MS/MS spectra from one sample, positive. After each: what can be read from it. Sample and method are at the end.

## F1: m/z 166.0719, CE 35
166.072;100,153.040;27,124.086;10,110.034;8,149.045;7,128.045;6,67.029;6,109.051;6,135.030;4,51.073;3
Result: Likely formula C6H7N5O ([M+H]+, ion C6H8N5O+). tR 288 s.

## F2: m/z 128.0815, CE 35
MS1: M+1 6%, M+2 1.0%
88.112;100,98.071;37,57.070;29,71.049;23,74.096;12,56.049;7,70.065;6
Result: Best ion formula, uncertain: C5H10N3O+. Much of the strong signal is not assigned to this ion. tR 290 s.

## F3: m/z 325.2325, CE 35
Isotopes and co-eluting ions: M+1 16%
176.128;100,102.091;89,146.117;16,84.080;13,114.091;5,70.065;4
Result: Formula candidates: C14H33N2O6+ (87% of fragment height). Assuming C14H33N2O6+: peaks explained: 176.128 C8H18NO3+, 146.117 C7H16NO2+, 114.091 C6H12NO+, 102.091 C5H12NO+, 84.080 C5H10N+, 70.065 C4H8N+. tR 288 s.

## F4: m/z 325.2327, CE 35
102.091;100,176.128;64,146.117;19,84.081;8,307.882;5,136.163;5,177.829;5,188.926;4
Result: Formula candidates: C14H33N2O6+ (74% of fragment height). tR 291 s.

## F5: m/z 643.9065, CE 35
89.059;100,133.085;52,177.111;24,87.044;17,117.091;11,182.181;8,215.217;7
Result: Unknown. The spectrum may be mixed. tR 289 s.

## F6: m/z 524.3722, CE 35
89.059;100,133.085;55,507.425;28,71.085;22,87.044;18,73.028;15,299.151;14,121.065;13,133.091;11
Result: No confident match or formula. The spectrum may be mixed. tR 288 s.

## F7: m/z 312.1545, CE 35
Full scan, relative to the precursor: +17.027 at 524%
86.096;100 C5H12N+,60.044;39 C2H6NO+,312.154;26 C14H22N3O5+ precursor,60.947;20,148.946;20,75.958;17,86.059;17 C4H8NO+
Result: Best ion formula, uncertain: C14H22N3O5+. (p = 0.51). tR 294 s.

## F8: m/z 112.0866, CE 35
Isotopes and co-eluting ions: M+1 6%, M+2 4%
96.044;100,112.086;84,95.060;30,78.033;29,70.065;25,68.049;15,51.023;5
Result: Likely formula C5H9N3 ([M+H]+, ion C5H10N3+). tR 290 s.

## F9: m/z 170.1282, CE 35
170.128;100 C8H16N3O+ precursor,86.060;68 C4H8NO+ (loss of C4H8N2),70.065;55 C4H8N+,93.057;38 C6H7N+•
Result: Likely formula C8H15N3O ([M+H]+, ion C8H16N3O+). (p = 0.81) The spectrum may be mixed. tR 289 s.

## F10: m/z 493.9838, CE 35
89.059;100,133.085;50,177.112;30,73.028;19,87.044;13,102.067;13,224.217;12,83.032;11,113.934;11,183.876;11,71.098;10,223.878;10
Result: No annotation. tR 291 s.

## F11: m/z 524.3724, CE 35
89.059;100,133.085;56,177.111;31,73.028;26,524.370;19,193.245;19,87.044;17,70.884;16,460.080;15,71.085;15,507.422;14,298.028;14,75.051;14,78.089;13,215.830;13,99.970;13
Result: Not annotated. tR 291 s.

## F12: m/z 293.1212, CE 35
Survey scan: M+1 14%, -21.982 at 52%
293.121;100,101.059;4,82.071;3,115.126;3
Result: Best ion formula, uncertain: C11H18N4NaO4+. This scan alone may not settle the call. tR 290 s.

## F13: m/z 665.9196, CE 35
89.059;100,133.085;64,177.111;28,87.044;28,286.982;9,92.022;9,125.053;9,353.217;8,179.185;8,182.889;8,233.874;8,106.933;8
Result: No annotation. The spectrum may be mixed. tR 291 s.

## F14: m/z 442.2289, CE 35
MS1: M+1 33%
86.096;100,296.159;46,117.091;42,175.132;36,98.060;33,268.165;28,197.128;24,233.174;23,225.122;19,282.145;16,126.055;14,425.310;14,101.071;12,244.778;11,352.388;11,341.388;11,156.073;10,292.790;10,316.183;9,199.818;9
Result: Not annotated. tR 293 s.

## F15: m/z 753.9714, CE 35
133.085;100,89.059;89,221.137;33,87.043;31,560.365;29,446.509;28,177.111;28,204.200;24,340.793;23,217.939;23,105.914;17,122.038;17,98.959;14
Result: No annotation. The spectrum may be mixed. tR 289 s.

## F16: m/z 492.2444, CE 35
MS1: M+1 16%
136.075;100 C8H10NO+,89.059;16 C4H9O2+,223.107;16 C11H15N2O3+,429.212;13 C22H29N4O5+ (loss of CH5NO2),312.155;11 C14H22N3O5+,197.128;8 C10H17N2O2+,86.096;6 C5H12N+,133.085;6 C6H13O3+,205.096;6 C11H13N2O2+,457.206;5 C23H29N4O6+ (loss of H2O + NH3),257.816;5,134.089;4,141.857;4,251.103;4
Result: Best ion formula, uncertain: C23H34N5O7+. (p = 0.63). tR 291 s.

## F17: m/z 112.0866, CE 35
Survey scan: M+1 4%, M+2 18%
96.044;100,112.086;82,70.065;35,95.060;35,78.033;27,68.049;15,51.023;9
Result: Ion formula C5H10N3+; adduct and structure open. May be an in-source fragment. tR 293 s.

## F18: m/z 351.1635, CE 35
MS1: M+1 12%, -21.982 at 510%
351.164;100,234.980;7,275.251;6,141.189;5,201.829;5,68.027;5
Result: Ion formula C14H24N4NaO5+; adduct and structure open. Another ion of the same compound would help confirm this. tR 290 s.

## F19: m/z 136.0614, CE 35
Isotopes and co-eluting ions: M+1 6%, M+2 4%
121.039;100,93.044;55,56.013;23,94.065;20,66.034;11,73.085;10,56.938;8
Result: Ion formula C5H6N5+; adduct and structure open. tR 291 s.

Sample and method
Source: Homo sapiens
Instrument: Obitrap ID-X Tribrid
Study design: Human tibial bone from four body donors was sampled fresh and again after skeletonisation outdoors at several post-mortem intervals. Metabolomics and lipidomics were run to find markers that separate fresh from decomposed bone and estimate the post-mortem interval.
Method: HILIC, positive ESI, metabolomics
Material: tibial bone
Clinical group: deceased body donor
Decomposition stage: Fresh
Time: 2-10 days (fresh, pre-placement)
Dataset: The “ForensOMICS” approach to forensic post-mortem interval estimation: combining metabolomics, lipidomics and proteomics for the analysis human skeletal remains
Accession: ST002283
